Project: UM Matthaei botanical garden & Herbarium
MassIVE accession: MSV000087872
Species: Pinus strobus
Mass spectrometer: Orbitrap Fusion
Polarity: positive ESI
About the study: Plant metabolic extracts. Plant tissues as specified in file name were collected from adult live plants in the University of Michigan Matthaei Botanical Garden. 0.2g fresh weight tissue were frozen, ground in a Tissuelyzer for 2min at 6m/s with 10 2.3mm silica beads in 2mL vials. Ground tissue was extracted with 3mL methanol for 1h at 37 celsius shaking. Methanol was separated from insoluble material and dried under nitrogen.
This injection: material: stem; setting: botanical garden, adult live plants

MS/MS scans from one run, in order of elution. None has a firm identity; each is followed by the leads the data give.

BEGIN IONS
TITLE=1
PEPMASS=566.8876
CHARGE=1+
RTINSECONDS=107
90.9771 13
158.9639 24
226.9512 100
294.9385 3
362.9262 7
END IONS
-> Likely inorganic or metal-containing ion. Confidence 0.80.

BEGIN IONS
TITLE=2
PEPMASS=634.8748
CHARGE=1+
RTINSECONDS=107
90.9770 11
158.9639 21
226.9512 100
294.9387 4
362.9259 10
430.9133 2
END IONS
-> Likely inorganic or metal-containing ion. Confidence 0.80.

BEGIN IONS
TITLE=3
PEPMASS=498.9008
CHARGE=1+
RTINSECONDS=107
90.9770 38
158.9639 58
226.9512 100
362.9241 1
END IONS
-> Probably not a sample metabolite as such: salt cluster ion, C7H3O10F6Na6+. Confidence 0.96.

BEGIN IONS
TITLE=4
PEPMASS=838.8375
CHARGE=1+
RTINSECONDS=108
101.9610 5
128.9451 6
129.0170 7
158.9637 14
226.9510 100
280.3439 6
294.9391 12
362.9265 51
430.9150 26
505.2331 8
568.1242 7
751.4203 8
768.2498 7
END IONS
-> Probably not a sample metabolite as such: salt cluster ion, C12H8O20F6Na11+. Confidence 0.89.

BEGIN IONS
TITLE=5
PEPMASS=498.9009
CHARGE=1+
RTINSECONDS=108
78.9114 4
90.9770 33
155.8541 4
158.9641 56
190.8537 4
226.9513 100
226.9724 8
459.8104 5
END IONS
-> Probably not a sample metabolite as such: salt cluster ion, C7H3O10F6Na6+. Confidence 0.96.

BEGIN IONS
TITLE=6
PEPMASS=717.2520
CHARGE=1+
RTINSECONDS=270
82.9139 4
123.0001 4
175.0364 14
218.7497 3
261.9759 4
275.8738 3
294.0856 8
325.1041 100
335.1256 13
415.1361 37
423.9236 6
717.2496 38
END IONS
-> Ranked ion formulas (unconfirmed): C37H42NaO13+ (score 0.42, explains 74%); C32H46O16P+ (score 0.34, explains 79%).

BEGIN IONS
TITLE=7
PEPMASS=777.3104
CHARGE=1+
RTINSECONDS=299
54.9407 5
159.0426 8 C8H8NaO2+
200.2272 6
335.0946 7 C11H20NaO10+
335.1313 19 C12H24NaO9+
335.1910 7
376.9608 7
397.1604 15 C30H21O+
401.3793 6
411.1673 8 C20H27O9+
428.1826 7
436.6642 7
515.1823 7
746.2215 11
777.3071 100 C40H50NaO14+ (precursor)
END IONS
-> Likely formula C40H50O14 ([M+Na]+, ion C40H50NaO14+). A better scan would help confirm this. Confidence 0.76.
Possible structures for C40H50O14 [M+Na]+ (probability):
- COc1cc(C(O)C(CO)Oc2ccc(CC(CO)C(CO)Cc3ccc(OC(CO)C(O)c4ccc(O)c(OC)c4)c(OC)c3)cc2OC)ccc1O 0.32
- other 0.68

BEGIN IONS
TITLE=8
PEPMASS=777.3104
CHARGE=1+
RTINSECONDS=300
82.9094 5
91.0608 4
95.8872 5
175.0357 11
335.1240 17 C19H20NaO4+
397.1610 9
421.2565 5 C22H38NaO6+
428.1772 6
759.8127 5
777.3085 100 C40H50NaO14+ (precursor)
END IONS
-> Likely formula C40H50O14 ([M+Na]+, ion C40H50NaO14+). A better scan would help confirm this. Confidence 0.76.
Possible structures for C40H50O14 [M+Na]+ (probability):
- COc1cc(C(O)C(CO)Oc2ccc(CC(CO)C(CO)Cc3ccc(OC(CO)C(O)c4ccc(O)c(OC)c4)c(OC)c3)cc2OC)ccc1O 0.32
- other 0.68
